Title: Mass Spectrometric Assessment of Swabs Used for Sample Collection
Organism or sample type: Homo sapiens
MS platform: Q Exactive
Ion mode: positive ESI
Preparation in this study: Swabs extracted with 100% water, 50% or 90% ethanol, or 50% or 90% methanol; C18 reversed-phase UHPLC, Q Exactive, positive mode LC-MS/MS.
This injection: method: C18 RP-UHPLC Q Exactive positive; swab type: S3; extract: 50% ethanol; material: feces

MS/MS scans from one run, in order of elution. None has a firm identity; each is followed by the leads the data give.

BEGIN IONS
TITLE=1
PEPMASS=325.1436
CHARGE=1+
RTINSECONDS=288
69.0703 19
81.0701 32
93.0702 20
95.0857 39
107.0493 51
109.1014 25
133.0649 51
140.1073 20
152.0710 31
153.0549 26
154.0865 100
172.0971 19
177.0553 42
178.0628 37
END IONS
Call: Best ion formula, uncertain: C20H21O4+. This scan alone may not settle the call.
Peaks:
  178.0628 = C10H10O3+•
  177.0553 = C10H9O3+
  153.0549 = C8H9O3+
  133.0649 = C9H9O+
  109.1014 = C8H13+
  107.0493 = C7H7O+
  95.0857 = C7H11+
  93.0702 = C7H9+
  81.0701 = C6H9+
  69.0703 = C5H9+

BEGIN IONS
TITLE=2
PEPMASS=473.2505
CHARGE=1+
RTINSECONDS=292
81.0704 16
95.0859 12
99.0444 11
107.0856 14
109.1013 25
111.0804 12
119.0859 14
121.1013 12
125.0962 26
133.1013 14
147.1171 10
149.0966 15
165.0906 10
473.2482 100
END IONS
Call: By mass alone: 149.0966 C10H13O+, 147.1171 C11H15+, 133.1013 C10H13+, 125.0962 C8H13O+, 121.1013 C9H13+, 119.0859 C9H11+, 111.0804 C7H11O+, 109.1013 C8H13+, 107.0856 C8H11+, 99.0444 C5H7O2+, 95.0859 C7H11+, 81.0704 C6H9+. Tentative formulas, best first: C22H37N2O9+ (96% of fragment height).

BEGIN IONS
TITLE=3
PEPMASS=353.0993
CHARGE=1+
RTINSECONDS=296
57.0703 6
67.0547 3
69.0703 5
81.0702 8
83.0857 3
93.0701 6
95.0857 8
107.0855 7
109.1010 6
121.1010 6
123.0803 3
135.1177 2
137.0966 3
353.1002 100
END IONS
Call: By mass alone: 137.0966 C9H13O+, 135.1177 C10H15+, 121.1010 C9H13+, 109.1010 C8H13+, 107.0855 C8H11+, 95.0857 C7H11+, 93.0701 C7H9+, 83.0857 C6H11+, 81.0702 C6H9+, 69.0703 C5H9+, 67.0547 C5H7+, 57.0703 C4H9+.

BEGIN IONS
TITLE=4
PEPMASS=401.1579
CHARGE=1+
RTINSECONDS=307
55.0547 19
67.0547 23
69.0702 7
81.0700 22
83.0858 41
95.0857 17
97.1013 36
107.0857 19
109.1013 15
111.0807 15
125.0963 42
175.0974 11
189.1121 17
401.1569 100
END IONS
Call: By mass alone: 125.0963 C8H13O+, 111.0807 C7H11O+, 109.1013 C8H13+, 107.0857 C8H11+, 97.1013 C7H13+, 95.0857 C7H11+, 83.0858 C6H11+, 81.0700 C6H9+, 69.0702 C5H9+, 67.0547 C5H7+, 55.0547 C4H7+. Tentative formulas, best first: C22H25O7+ (97% of fragment height).

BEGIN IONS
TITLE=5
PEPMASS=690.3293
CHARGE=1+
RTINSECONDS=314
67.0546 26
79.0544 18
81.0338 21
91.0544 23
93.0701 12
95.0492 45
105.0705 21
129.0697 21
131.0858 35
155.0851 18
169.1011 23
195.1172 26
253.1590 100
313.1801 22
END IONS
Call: C32H52NO15+; most likely C32H48O15 as [M+NH4]+. No structure assigned.
Peaks:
  313.1801 = C20H25O3+
  253.1590 = C18H21O+
  195.1172 = C15H15+
  169.1011 = C13H13+
  155.0851 = C12H11+
  131.0858 = C10H11+
  129.0697 = C10H9+
  105.0705 = C8H9+
  95.0492 = C6H7O+
  93.0701 = C7H9+
  91.0544 = C7H7+
  81.0338 = C5H5O+
  79.0544 = C6H7+
  67.0546 = C5H7+

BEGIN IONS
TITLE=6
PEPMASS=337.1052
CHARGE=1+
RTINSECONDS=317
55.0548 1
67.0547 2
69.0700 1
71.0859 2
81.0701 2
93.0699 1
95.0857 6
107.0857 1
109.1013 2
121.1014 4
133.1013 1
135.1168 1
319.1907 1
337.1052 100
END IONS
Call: Best ion formula, uncertain: C18H18NaO5+. This scan alone may not settle the call.
Peaks:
  337.1052 = precursor
  135.1168 = C10H15+
  133.1013 = C10H13+
  121.1014 = C9H13+
  109.1013 = C8H13+
  107.0857 = C8H11+
  95.0857 = C7H11+
  93.0699 = C7H9+
  81.0701 = C6H9+
  71.0859 = C5H11+
  69.0700 = C5H9+
  67.0547 = C5H7+
  55.0548 = C4H7+

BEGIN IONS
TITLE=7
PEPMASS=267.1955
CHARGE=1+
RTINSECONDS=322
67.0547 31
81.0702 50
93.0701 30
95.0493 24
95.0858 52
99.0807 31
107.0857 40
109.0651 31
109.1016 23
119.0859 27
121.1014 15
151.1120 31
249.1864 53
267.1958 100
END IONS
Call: C16H27O3+; most likely C16H26O3 as [M+H]+. No structure assigned.
Peaks:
  267.1958 = precursor
  151.1120 = C10H15O+
  121.1014 = C9H13+
  119.0859 = C9H11+
  109.1016 = C8H13+
  109.0651 = C7H9O+
  107.0857 = C8H11+
  99.0807 = C6H11O+
  95.0858 = C7H11+
  95.0493 = C6H7O+
  93.0701 = C7H9+
  81.0702 = C6H9+
  67.0547 = C5H7+

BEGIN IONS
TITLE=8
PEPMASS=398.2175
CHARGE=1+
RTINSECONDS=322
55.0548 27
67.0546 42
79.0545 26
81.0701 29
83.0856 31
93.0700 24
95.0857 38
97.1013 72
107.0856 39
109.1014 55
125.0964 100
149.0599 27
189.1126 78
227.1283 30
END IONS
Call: C20H32NO7+; most likely C20H28O7 as [M+NH4]+. No structure assigned. Class: Benzene and substituted derivatives. This scan alone may not settle the call.
Peaks:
  227.1283 = C12H19O4+
  189.1126 = C9H17O4+
  149.0599 = C9H9O2+
  125.0964 = C8H13O+
  109.1014 = C8H13+
  107.0856 = C8H11+
  97.1013 = C7H13+
  95.0857 = C7H11+
  93.0700 = C7H9+
  83.0856 = C6H11+
  81.0701 = C6H9+
  79.0545 = C6H7+
  67.0546 = C5H7+
  55.0548 = C4H7+
Possible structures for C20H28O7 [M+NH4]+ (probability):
  O=C(O)CCCCCCCC(=O)OCCOCCOC(=O)c1ccccc1 (in silico): 0.18
  something else: 0.82

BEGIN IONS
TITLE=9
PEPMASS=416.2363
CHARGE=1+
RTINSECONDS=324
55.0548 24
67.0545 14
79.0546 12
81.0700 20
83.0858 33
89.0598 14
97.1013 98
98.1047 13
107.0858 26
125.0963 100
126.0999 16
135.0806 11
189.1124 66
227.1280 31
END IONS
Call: By mass alone: 135.0806 C9H11O+, 125.0963 C8H13O+, 107.0858 C8H11+, 97.1013 C7H13+, 89.0598 C4H9O2+, 83.0858 C6H11+, 81.0700 C6H9+, 79.0546 C6H7+, 67.0545 C5H7+, 55.0548 C4H7+.

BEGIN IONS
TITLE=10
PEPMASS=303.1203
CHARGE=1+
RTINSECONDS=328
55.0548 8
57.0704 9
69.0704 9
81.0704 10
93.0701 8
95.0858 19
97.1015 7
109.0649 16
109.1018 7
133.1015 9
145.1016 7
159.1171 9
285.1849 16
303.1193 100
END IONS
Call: Best ion formula, uncertain: C15H20NaO5+.
Peaks:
  303.1193 = precursor
  159.1171 = C12H15+
  145.1016 = C11H13+
  133.1015 = C10H13+
  109.1018 = C8H13+
  109.0649 = C7H9O+
  97.1015 = C7H13+
  95.0858 = C7H11+
  93.0701 = C7H9+
  81.0704 = C6H9+
  69.0704 = C5H9+
  57.0704 = C4H9+
  55.0548 = C4H7+

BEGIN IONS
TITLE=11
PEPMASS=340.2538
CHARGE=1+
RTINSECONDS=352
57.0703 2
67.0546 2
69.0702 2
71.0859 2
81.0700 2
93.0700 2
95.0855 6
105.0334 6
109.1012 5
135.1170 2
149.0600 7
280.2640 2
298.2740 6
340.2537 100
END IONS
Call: By mass alone: 135.1170 C10H15+, 109.1012 C8H13+, 95.0855 C7H11+, 93.0700 C7H9+, 81.0700 C6H9+, 71.0859 C5H11+, 69.0702 C5H9+, 67.0546 C5H7+, 57.0703 C4H9+.

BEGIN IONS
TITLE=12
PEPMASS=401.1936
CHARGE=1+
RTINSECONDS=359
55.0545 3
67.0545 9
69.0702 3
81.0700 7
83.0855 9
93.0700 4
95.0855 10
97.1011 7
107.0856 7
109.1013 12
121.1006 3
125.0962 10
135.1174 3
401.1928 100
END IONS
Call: Best ion formula, uncertain: C21H30NaO6+.
Peaks:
  401.1928 = precursor
  135.1174 = C10H15+
  125.0962 = C8H13O+
  121.1006 = C9H13+
  109.1013 = C8H13+
  107.0856 = C8H11+
  97.1011 = C7H13+
  95.0855 = C7H11+
  93.0700 = C7H9+
  83.0855 = C6H11+
  81.0700 = C6H9+
  69.0702 = C5H9+
  67.0545 = C5H7+
  55.0545 = C4H7+

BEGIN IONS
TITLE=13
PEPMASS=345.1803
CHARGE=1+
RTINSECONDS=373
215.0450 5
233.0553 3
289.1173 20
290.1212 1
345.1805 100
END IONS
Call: C15H31NaO5P+; most likely C15H31O5P as [M+Na]+. No structure assigned. Class: Organic phosphonic acids and derivatives.
Peaks:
  345.1805 = precursor
  289.1173 = C11H23NaO5P+ (C4H8 lost)
  233.0553 = C7H15NaO5P+
  215.0450 = C7H13NaO4P+
Possible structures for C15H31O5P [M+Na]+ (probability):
  butyl 3-dibutoxyphosphorylpropanoate, CCCCOC(=O)CCP(=O)(OCCCC)OCCCC: 0.46
  butyl 2-dibutoxyphosphorylpropanoate, CCCCOC(=O)C(C)P(=O)(OCCCC)OCCCC: 0.07
  something else: 0.47

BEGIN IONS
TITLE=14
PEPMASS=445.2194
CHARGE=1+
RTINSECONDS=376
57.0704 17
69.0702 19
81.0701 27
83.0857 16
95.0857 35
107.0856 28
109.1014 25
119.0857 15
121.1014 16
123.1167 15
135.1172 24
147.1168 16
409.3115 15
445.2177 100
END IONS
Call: By mass alone: 147.1168 C11H15+, 135.1172 C10H15+, 123.1167 C9H15+, 121.1014 C9H13+, 119.0857 C9H11+, 109.1014 C8H13+, 107.0856 C8H11+, 95.0857 C7H11+, 83.0857 C6H11+, 81.0701 C6H9+, 69.0702 C5H9+, 57.0704 C4H9+.

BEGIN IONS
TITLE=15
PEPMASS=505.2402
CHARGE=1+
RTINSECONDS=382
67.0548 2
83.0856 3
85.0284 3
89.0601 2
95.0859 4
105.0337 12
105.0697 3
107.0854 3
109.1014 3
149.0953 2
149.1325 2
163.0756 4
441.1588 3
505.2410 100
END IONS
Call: Best ion formula, uncertain: C25H38NaO9+.
Peaks:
  505.2410 = precursor
  163.0756 = C10H11O2+
  149.1325 = C11H17+
  149.0953 = C10H13O+
  109.1014 = C8H13+
  107.0854 = C8H11+
  105.0697 = C8H9+
  105.0337 = C7H5O+
  95.0859 = C7H11+
  89.0601 = C4H9O2+
  85.0284 = C4H5O2+
  83.0856 = C6H11+
  67.0548 = C5H7+

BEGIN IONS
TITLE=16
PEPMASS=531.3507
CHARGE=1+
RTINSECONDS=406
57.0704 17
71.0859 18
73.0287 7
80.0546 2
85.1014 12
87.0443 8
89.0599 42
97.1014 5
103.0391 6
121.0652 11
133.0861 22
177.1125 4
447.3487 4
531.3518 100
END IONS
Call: Best ion formula, uncertain: C28H51O9+. Another ion of the same compound would help confirm this.
Peaks:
  531.3518 = precursor
  177.1125 = C8H17O4+
  133.0861 = C6H13O3+
  121.0652 = C8H9O+
  103.0391 = C4H7O3+
  97.1014 = C7H13+
  89.0599 = C4H9O2+
  87.0443 = C4H7O2+
  85.1014 = C6H13+
  73.0287 = C3H5O2+
  71.0859 = C5H11+
  57.0704 = C4H9+

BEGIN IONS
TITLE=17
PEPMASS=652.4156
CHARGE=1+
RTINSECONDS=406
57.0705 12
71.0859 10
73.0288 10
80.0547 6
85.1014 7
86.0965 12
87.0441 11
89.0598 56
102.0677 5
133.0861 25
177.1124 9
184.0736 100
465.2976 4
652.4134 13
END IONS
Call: By mass alone: 133.0861 C6H13O3+, 89.0598 C4H9O2+, 87.0441 C4H7O2+, 86.0965 C5H12N+, 85.1014 C6H13+, 73.0288 C3H5O2+, 71.0859 C5H11+, 57.0705 C4H9+. Tentative formulas, best first: C32H63NO10P+ (92% of fragment height).

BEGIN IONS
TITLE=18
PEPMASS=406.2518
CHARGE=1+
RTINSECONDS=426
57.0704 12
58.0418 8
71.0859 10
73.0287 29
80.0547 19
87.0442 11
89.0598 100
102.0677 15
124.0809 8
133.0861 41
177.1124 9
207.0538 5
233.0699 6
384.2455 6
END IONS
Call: By mass alone: 133.0861 C6H13O3+, 89.0598 C4H9O2+, 87.0442 C4H7O2+, 73.0287 C3H5O2+, 71.0859 C5H11+, 57.0704 C4H9+.

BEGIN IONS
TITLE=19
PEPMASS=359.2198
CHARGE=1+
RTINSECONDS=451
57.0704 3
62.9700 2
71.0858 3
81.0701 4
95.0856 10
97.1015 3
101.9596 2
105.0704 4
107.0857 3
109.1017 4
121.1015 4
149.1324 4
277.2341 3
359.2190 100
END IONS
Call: Best ion formula, uncertain: C20H32NaO4+.
Peaks:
  359.2190 = precursor
  149.1324 = C11H17+
  121.1015 = C9H13+
  109.1017 = C8H13+
  107.0857 = C8H11+
  105.0704 = C8H9+
  97.1015 = C7H13+
  95.0856 = C7H11+
  81.0701 = C6H9+
  71.0858 = C5H11+
  57.0704 = C4H9+

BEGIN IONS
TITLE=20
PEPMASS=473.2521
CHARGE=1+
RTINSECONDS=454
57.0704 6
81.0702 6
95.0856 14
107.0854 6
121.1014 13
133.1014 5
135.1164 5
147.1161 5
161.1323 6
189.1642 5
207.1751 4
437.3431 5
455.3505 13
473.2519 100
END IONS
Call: By mass alone: 161.1323 C12H17+, 135.1164 C10H15+, 133.1014 C10H13+, 121.1014 C9H13+, 107.0854 C8H11+, 95.0856 C7H11+, 81.0702 C6H9+, 57.0704 C4H9+.

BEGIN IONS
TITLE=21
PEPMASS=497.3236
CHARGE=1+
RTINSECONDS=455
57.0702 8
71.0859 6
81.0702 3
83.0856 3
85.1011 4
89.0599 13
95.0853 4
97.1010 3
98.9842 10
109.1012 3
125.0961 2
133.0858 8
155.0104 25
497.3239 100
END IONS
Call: Best ion formula, uncertain: C29H46NaO5+. Another ion of the same compound would help confirm this.
Peaks:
  497.3239 = precursor
  125.0961 = C8H13O+
  109.1012 = C8H13+
  97.1010 = C7H13+
  95.0853 = C7H11+
  85.1011 = C6H13+
  83.0856 = C6H11+
  81.0702 = C6H9+
  71.0859 = C5H11+
  57.0702 = C4H9+

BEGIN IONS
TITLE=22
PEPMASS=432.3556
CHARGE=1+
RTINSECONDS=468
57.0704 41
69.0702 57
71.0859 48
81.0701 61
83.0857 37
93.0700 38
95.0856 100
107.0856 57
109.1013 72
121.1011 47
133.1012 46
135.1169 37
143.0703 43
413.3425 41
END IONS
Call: Best ion formula, uncertain: C28H47O3+. What was isolated is the M+1 isotope of that ion.

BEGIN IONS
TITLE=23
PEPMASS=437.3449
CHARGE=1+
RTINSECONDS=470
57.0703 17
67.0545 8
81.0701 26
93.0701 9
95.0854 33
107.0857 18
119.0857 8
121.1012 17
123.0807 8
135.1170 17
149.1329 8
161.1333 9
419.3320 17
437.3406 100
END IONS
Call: By mass alone: 161.1333 C12H17+, 149.1329 C11H17+, 135.1170 C10H15+, 123.0807 C8H11O+, 121.1012 C9H13+, 119.0857 C9H11+, 107.0857 C8H11+, 95.0854 C7H11+, 93.0701 C7H9+, 81.0701 C6H9+, 67.0545 C5H7+, 57.0703 C4H9+.

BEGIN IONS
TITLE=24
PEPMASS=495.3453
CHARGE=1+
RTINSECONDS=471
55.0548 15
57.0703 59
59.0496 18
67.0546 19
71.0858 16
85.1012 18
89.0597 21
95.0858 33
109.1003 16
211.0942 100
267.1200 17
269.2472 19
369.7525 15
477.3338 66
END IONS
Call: By mass alone: 95.0858 C7H11+, 89.0597 C4H9O2+, 85.1012 C6H13+, 71.0858 C5H11+, 67.0546 C5H7+, 59.0496 C3H7O+, 57.0703 C4H9+, 55.0548 C4H7+.

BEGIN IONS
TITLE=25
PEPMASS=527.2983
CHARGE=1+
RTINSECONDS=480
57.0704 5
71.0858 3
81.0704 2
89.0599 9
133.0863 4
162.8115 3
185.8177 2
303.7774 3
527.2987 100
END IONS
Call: By mass alone: 133.0863 C6H13O3+, 89.0599 C4H9O2+, 81.0704 C6H9+, 71.0858 C5H11+, 57.0704 C4H9+. Tentative formulas, best first: C24H48O10P+ (69% of fragment height); C29H44NaO7+ (69% of fragment height); C31H43O7+ (69% of fragment height).

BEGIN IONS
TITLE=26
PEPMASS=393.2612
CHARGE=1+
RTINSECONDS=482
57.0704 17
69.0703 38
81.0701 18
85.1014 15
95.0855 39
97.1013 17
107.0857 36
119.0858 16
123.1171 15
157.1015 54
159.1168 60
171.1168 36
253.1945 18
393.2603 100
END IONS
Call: Best ion formula, uncertain: C21H38NaO5+. Another ion of the same compound would help confirm this.
Peaks:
  393.2603 = precursor
  253.1945 = C19H25+
  171.1168 = C13H15+
  159.1168 = C12H15+
  157.1015 = C12H13+
  123.1171 = C9H15+
  119.0858 = C9H11+
  107.0857 = C8H11+
  97.1013 = C7H13+
  95.0855 = C7H11+
  85.1014 = C6H13+
  81.0701 = C6H9+
  69.0703 = C5H9+
  57.0704 = C4H9+

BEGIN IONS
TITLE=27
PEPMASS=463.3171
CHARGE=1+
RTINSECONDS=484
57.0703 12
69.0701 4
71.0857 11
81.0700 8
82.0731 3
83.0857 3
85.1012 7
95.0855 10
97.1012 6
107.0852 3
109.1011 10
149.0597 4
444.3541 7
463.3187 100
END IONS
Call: By mass alone: 109.1011 C8H13+, 107.0852 C8H11+, 97.1012 C7H13+, 95.0855 C7H11+, 85.1012 C6H13+, 83.0857 C6H11+, 81.0700 C6H9+, 71.0857 C5H11+, 69.0701 C5H9+, 57.0703 C4H9+. Tentative formulas, best first: C26H43N2O5+ (76% of fragment height); C24H48O6P+ (76% of fragment height).

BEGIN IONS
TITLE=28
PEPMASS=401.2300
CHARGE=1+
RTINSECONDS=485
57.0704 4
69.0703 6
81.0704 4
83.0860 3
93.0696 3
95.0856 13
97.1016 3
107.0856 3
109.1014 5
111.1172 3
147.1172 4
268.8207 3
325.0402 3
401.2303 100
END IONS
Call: Best ion formula, uncertain: C22H34NaO5+.
Peaks:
  401.2303 = precursor
  147.1172 = C11H15+
  111.1172 = C8H15+
  109.1014 = C8H13+
  107.0856 = C8H11+
  97.1016 = C7H13+
  95.0856 = C7H11+
  93.0696 = C7H9+
  83.0860 = C6H11+
  81.0704 = C6H9+
  69.0703 = C5H9+
  57.0704 = C4H9+

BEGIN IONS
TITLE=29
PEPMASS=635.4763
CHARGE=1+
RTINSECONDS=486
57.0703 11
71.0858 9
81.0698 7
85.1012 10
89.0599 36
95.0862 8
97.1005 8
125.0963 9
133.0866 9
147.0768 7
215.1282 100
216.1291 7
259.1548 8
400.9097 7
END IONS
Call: By mass alone: 147.0768 C5H11N2O3+, 133.0866 C6H13O3+, 125.0963 C8H13O+, 95.0862 C7H11+, 89.0599 C4H9O2+, 85.1012 C6H13+, 81.0698 C6H9+, 71.0858 C5H11+, 57.0703 C4H9+. Tentative formulas, best first: C33H68N2O7P+ (77% of fragment height).
